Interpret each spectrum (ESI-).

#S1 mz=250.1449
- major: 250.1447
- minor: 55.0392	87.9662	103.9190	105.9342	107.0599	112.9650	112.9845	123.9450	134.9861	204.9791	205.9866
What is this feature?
Reads as inorganic or metal-containing ion. Estimated probability 0.80. Elutes at 24.5 min. CE 21.5.

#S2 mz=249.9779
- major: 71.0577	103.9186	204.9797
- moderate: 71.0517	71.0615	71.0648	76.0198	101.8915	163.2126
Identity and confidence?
Reads as inorganic or metal-containing ion. This scan alone may not settle the call. Estimated probability 0.78. The spectrum may be mixed. Elutes at 24.5 min. CE 21.5.

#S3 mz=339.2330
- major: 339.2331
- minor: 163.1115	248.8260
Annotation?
[M-H]- of C23H32O2, probably 2,2`-Methylenebis(6-tert-butyl-p-cresol), Cc1cc(Cc2cc(C)cc(C(C)(C)C)c2O)c(O)c(C(C)(C)C)c1. Elutes at 24.5 min. CE 21.5.

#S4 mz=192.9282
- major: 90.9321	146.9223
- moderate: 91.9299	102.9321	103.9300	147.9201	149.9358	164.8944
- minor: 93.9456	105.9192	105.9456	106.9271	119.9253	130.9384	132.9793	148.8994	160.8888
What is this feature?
Reads as inorganic or metal-containing ion. Estimated probability 0.80. Elutes at 24.5 min. CE 21.5.

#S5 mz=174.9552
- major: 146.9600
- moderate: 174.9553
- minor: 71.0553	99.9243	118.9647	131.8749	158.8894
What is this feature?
Reads as inorganic or metal-containing ion. This scan alone may not settle the call. Estimated probability 0.78. Elutes at 24.6 min. CE 21.5.

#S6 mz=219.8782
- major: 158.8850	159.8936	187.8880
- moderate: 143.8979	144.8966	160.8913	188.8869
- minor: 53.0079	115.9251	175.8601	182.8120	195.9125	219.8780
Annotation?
Reads as inorganic or metal-containing ion. Estimated probability 0.80. Elutes at 24.6 min. CE 21.5.

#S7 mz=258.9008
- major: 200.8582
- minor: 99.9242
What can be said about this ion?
Reads as inorganic or metal-containing ion. This scan alone may not settle the call. Estimated probability 0.78. Elutes at 24.6 min. CE 21.5.

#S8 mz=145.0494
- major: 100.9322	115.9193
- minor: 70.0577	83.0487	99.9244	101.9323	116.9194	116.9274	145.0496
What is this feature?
Reads as inorganic or metal-containing ion. Estimated probability 0.80. The spectrum may be mixed. Elutes at 24.6 min. CE 21.5.

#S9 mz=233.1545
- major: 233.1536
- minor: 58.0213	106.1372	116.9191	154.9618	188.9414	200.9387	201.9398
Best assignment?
Reads as inorganic or metal-containing ion. This scan alone may not settle the call. Estimated probability 0.78. Elutes at 24.6 min. CE 21.5.

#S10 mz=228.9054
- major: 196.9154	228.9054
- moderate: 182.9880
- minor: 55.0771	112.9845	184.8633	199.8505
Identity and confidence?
Reads as inorganic or metal-containing ion. Estimated probability 0.80. Elutes at 24.6 min. CE 21.5.

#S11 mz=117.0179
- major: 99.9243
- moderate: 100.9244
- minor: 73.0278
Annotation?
Reads as inorganic or metal-containing ion. This scan alone may not settle the call. Estimated probability 0.78. The spectrum may be mixed. Elutes at 24.6 min. CE 21.5.

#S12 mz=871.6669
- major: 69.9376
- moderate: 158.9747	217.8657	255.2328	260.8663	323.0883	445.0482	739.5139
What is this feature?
Best ion formula, uncertain: C53H91O9-. This scan alone may not settle the call. Some main peaks are unassigned, so the spectrum may be mixed. Elutes at 24.6 min. CE 21.5.

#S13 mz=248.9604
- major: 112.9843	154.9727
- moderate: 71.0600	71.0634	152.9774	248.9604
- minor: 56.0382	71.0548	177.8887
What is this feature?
Reads as inorganic or metal-containing ion. Estimated probability 0.80. Elutes at 24.6 min. CE 21.5.

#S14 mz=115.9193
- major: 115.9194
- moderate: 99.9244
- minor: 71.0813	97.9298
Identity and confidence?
Reads as inorganic or metal-containing ion. This scan alone may not settle the call. Estimated probability 0.78. Elutes at 24.6 min. CE 21.5.

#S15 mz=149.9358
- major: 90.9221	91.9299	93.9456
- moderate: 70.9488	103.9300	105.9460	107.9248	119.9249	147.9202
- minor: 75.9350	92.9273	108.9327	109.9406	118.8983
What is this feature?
Reads as inorganic or metal-containing ion. Estimated probability 0.80. Elutes at 24.6 min. CE 21.5.

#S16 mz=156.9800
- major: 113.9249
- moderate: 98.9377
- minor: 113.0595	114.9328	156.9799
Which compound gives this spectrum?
Reads as inorganic or metal-containing ion. Estimated probability 0.80. Elutes at 24.6 min. CE 21.5.

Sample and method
Organism: Solanum lycopersicum
Mass spectrometer: Thermo Q Exactive Plus Orbitrap
Preparation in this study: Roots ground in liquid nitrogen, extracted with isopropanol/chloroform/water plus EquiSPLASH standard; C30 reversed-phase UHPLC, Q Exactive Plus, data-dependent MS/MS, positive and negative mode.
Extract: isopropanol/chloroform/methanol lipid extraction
Strain: Moneymaker
Method: C30 reversed phase, negative mode
Treatment: control (no waterlogging)
Material: roots
Project: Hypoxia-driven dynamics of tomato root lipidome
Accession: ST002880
